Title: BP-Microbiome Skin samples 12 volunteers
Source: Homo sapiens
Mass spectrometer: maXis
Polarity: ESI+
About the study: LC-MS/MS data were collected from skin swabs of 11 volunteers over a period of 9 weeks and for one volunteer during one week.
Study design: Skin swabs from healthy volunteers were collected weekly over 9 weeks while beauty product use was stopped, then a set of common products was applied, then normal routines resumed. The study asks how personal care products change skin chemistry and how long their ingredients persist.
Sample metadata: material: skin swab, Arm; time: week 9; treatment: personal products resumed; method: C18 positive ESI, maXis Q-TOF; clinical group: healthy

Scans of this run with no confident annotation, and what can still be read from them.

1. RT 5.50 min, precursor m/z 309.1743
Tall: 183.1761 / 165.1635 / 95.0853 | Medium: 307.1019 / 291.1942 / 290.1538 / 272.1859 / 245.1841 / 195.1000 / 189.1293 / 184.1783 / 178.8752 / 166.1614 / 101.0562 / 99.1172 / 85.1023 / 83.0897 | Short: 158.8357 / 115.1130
Composition C14H29O5S+; not identified further. A better scan would help confirm this.

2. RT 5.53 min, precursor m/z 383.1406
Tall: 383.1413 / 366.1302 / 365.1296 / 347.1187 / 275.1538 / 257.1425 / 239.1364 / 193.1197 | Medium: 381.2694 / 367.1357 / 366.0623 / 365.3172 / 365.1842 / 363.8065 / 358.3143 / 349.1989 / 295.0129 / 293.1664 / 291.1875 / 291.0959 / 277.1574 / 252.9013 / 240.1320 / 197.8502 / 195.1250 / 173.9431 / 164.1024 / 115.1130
Precursor loses H2O to 365.1296, 2 H2O to 347.1187. Low-mass fragments fit 115.1130 C7H15O+.

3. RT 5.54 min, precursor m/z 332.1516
Tall: 149.0596 [C9H9O2+] / 148.9881 | Medium: 150.0635 / 129.0710 [C10H9+] / 105.0325 [C7H5O+] | Short: 315.1174 / 279.2398 / 166.9969 / 149.0909 / 140.9359 / 81.0654
Best ion formula, uncertain: C18H22NO5+. A better scan would help confirm this.
